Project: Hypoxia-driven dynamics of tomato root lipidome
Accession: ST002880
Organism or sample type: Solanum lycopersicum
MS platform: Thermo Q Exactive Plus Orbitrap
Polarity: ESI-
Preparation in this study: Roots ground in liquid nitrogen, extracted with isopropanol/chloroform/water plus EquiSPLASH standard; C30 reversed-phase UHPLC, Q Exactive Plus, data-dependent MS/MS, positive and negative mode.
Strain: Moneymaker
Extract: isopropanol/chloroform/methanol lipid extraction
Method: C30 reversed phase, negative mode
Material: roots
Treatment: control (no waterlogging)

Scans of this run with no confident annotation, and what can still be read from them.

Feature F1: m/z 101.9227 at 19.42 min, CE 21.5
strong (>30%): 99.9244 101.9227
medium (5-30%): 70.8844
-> Likely inorganic or metal-containing ion. A better scan would help confirm this. Estimated probability 0.78. The spectrum may be mixed.

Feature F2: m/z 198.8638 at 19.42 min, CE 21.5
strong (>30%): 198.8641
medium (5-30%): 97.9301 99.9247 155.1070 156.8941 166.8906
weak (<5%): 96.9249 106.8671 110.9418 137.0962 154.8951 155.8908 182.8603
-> Likely inorganic or metal-containing ion. Estimated probability 0.80. The spectrum may be mixed.

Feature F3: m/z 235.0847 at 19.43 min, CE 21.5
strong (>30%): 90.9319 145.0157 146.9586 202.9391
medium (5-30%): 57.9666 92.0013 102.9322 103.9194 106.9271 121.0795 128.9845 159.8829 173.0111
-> Likely inorganic or metal-containing ion. A better scan would help confirm this. Estimated probability 0.78.

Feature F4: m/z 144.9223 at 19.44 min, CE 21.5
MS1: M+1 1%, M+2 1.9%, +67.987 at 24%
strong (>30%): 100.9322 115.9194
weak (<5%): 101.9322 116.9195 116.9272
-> Likely inorganic or metal-containing ion. Estimated probability 0.80.

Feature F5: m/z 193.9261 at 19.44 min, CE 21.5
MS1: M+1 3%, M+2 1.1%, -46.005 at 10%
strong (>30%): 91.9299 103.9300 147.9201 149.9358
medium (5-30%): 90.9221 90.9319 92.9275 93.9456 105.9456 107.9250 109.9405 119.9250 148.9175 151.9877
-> Likely inorganic or metal-containing ion. Estimated probability 0.80.

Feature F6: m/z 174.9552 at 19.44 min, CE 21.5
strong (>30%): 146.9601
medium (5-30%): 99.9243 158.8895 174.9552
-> Likely inorganic or metal-containing ion. A better scan would help confirm this. Estimated probability 0.78.

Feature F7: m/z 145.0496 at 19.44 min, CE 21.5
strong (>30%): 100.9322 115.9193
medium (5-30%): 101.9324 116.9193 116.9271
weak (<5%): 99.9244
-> Likely inorganic or metal-containing ion. Estimated probability 0.80. The spectrum may be mixed.

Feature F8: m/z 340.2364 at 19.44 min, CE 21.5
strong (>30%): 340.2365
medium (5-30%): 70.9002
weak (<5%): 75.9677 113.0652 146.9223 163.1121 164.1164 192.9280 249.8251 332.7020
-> Composition C23H31O2-; not identified further. The selected precursor is its M+1 isotope peak.

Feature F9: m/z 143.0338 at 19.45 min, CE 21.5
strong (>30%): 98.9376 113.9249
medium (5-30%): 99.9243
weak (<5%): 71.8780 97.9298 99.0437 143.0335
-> Likely inorganic or metal-containing ion. Estimated probability 0.80. The spectrum may be mixed.

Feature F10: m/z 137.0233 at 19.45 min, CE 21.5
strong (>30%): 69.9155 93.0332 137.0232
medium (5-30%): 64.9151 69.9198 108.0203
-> Precursor loses CO2 to 93.0332. The spectrum may be mixed.

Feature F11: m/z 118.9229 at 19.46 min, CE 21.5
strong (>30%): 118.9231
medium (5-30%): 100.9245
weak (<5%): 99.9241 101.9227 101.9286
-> Likely inorganic or metal-containing ion. Estimated probability 0.80.

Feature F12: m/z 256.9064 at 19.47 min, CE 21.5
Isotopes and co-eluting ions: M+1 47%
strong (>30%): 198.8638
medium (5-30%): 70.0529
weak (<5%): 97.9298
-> Likely inorganic or metal-containing ion. A better scan would help confirm this. Estimated probability 0.78.

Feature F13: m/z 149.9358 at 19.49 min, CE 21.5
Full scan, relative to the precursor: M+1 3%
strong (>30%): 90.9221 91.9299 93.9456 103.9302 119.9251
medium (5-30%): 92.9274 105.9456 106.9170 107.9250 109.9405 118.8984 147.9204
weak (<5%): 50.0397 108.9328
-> Likely inorganic or metal-containing ion. Estimated probability 0.80.

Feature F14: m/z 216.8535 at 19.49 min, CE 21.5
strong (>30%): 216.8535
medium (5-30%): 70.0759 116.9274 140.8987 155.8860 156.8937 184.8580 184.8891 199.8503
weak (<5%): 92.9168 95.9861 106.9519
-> Likely inorganic or metal-containing ion. Estimated probability 0.80. The spectrum may be mixed.

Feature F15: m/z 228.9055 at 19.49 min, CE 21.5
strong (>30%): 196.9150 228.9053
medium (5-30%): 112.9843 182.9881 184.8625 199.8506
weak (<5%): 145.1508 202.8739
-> Likely inorganic or metal-containing ion. Estimated probability 0.80.

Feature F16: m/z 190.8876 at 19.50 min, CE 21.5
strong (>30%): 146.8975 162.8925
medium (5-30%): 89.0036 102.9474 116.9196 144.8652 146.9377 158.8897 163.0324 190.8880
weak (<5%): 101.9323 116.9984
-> Likely inorganic or metal-containing ion. Estimated probability 0.80. The spectrum may be mixed.

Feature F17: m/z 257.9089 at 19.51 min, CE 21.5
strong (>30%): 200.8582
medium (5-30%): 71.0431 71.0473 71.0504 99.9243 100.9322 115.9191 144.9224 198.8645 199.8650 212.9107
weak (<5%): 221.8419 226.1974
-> Likely inorganic or metal-containing ion. Estimated probability 0.80.

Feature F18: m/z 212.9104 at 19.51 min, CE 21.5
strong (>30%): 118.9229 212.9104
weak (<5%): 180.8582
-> Likely inorganic or metal-containing ion. Estimated probability 0.80.

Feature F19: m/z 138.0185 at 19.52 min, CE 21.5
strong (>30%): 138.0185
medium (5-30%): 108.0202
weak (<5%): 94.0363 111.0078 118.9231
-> Likely inorganic or metal-containing ion. A better scan would help confirm this. Estimated probability 0.78.

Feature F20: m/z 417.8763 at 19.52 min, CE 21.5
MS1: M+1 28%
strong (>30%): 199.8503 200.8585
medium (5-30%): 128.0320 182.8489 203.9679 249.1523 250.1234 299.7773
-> Likely inorganic or metal-containing ion. Estimated probability 0.80.

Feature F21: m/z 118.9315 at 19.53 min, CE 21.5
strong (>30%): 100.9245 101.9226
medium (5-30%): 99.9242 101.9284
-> Likely inorganic or metal-containing ion. Estimated probability 0.80. The spectrum may be mixed.

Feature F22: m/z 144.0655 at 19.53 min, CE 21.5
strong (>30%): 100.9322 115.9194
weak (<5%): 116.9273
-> Likely inorganic or metal-containing ion. Estimated probability 0.80.

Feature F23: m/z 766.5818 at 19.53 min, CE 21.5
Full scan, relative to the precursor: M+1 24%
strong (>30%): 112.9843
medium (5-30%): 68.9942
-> Ion formula probably C42H81NNaO9-. Another ion of the same compound would help confirm this.

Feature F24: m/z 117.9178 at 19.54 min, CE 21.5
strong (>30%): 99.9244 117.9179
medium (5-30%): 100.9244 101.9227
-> Likely inorganic or metal-containing ion. A better scan would help confirm this. Estimated probability 0.78. The spectrum may be mixed.

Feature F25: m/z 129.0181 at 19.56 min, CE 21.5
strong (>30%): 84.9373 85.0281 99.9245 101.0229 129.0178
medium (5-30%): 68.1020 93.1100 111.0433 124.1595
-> Likely inorganic or metal-containing ion. Estimated probability 0.80. The spectrum may be mixed.

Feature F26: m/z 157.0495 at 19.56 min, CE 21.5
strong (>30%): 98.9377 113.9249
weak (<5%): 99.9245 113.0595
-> Likely inorganic or metal-containing ion. Estimated probability 0.80. The spectrum may be mixed.

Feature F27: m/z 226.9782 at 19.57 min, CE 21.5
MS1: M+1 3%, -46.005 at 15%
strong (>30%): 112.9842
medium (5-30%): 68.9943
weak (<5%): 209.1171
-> Likely inorganic or metal-containing ion. A better scan would help confirm this. Estimated probability 0.78.

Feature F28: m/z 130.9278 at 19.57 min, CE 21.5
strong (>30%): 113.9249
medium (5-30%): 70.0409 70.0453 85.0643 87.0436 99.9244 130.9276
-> Likely inorganic or metal-containing ion. Estimated probability 0.80.

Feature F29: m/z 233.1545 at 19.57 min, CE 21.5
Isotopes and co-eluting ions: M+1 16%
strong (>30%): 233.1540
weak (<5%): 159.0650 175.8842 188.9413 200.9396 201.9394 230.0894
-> Likely inorganic or metal-containing ion. A better scan would help confirm this. Estimated probability 0.78.
